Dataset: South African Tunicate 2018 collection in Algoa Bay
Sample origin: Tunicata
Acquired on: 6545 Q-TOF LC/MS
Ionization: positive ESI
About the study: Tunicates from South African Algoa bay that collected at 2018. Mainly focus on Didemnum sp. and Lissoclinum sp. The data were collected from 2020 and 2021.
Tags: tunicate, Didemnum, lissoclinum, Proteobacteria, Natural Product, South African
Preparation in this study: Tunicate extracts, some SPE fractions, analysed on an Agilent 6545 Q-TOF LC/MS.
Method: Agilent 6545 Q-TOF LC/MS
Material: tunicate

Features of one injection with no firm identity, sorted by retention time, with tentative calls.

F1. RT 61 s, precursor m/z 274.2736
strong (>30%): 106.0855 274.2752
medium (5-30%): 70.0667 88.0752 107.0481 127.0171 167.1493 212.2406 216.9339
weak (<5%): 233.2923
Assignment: Composition C16H36NO2+; not identified further.

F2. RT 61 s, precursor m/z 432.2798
strong (>30%): 89.0590 [C4H9O2+] 95.0847 [C7H11+] 119.0858 [C9H11+] 133.0849 [C6H13O3+] 144.0781 177.1143 [C11H15NO+•] 219.0996
medium (5-30%): 87.0422 184.0690 415.2614
Assignment: Best ion formula, uncertain: C18H42NO10+. This scan alone may not settle the call.

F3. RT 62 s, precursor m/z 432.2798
strong (>30%): 81.0331 [C5H5O+] 89.0583 95.0602 107.0856 [C8H11+] 119.0855 [C9H11+] 230.1241
medium (5-30%): 91.0611 128.8726 196.0723 [C10H12O4+•] 310.8517
Assignment: Best ion formula, uncertain: C18H42NO10+. This scan alone may not settle the call.

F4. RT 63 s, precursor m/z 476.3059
strong (>30%): 67.0557 89.0596 [C4H9O2+ from *CCOCCO]
medium (5-30%): 98.0599 297.7890 347.8018 370.1778 432.3227
Assignment: [M+NH4]+ of C20H42O11, probably decaethylene glycol, OCCOCCOCCOCCOCCOCCOCCOCCOCCOCCO.
Candidates for C20H42O11 [M+NH4]+, with the chance of each: decaethylene glycol, OCCOCCOCCOCCOCCOCCOCCOCCOCCOCCO, p=0.83; other, p=0.17

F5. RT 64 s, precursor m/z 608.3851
strong (>30%): 89.0596 [C4H9O2+ from *CCOCCO]
medium (5-30%): 73.0637 135.0908 157.0425 184.0822 231.0994 380.1802 387.8024
Assignment: [M+NH4]+ of C26H54O14, probably HO-PEG13-OH, OCCOCCOCCOCCOCCOCCOCCOCCOCCOCCOCCOCCOCCO. This scan alone may not settle the call.
Candidates for C26H54O14 [M+NH4]+, with the chance of each: HO-PEG13-OH, OCCOCCOCCOCCOCCOCCOCCOCCOCCOCCOCCOCCOCCO, p=0.79; other, p=0.21

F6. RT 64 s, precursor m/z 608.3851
strong (>30%): 89.0596 [C4H9O2+] 91.0645 437.2445
medium (5-30%): 362.9420
Assignment: Tentatively HO-PEG13-OH, OCCOCCOCCOCCOCCOCCOCCOCCOCCOCCOCCOCCOCCO (C26H54O14, [M+NH4]+).
Candidates for C26H54O14 [M+NH4]+, with the chance of each: HO-PEG13-OH, OCCOCCOCCOCCOCCOCCOCCOCCOCCOCCOCCOCCOCCO, p=0.65; other, p=0.35

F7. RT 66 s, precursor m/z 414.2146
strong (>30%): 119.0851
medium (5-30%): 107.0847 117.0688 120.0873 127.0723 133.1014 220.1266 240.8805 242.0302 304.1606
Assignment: By mass alone: 133.1014 C10H13+, 119.0851 C9H11+, 107.0847 C8H11+.

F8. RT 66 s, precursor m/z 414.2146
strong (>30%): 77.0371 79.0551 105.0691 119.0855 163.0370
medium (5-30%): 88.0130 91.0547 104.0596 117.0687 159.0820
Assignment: By mass alone: 119.0855 C9H11+, 105.0691 C8H9+, 91.0547 C7H7+.

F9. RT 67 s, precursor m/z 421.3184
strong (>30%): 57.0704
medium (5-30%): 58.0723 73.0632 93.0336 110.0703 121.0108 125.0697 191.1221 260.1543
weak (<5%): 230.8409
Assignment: By mass alone: 93.0336 C6H5O+, 57.0704 C4H9+.

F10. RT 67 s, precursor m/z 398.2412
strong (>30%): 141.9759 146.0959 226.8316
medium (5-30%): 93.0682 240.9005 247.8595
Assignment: Best ion formula, uncertain: C21H33N3NaO3+. This ion alone may not settle the call. Much of the strong signal is not assigned to this ion.

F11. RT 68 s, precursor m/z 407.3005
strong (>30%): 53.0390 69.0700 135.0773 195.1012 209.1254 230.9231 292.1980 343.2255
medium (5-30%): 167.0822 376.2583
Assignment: Neutral losses: CH5N to 376.2583. By mass alone: 69.0700 C5H9+, 53.0390 C4H5+.

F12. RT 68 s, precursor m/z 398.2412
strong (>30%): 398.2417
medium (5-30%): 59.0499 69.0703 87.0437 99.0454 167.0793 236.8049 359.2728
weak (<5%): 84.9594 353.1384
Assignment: Best ion formula, uncertain: C21H33N3NaO3+. This ion alone may not settle the call.

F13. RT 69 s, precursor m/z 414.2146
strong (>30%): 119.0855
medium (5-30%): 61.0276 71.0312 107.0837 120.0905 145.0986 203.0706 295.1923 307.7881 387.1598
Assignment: By mass alone: 119.0855 C9H11+, 61.0276 C2H5O2+.

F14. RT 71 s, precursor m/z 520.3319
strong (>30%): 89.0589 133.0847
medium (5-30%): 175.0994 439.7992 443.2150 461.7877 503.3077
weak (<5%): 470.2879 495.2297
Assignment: Best ion formula, uncertain: C22H50NO12+. This scan alone may not settle the call.

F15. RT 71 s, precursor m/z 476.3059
strong (>30%): 87.0438 [C4H7O2+] 89.0594 [C4H9O2+ from *CCOCCO] 133.0858 [C6H13O3+ from *CCOCCOCCO] 177.1112 [C8H17O4+ from *CCOCCOCCOCCO] 460.2780
medium (5-30%): 91.0646 351.1569 401.7552 422.2665 441.2999
Assignment: [M+NH4]+ of C20H42O11, probably decaethylene glycol, OCCOCCOCCOCCOCCOCCOCCOCCOCCOCCO.
Candidates for C20H42O11 [M+NH4]+, with the chance of each: decaethylene glycol, OCCOCCOCCOCCOCCOCCOCCOCCOCCOCCO, p=0.87; other, p=0.13
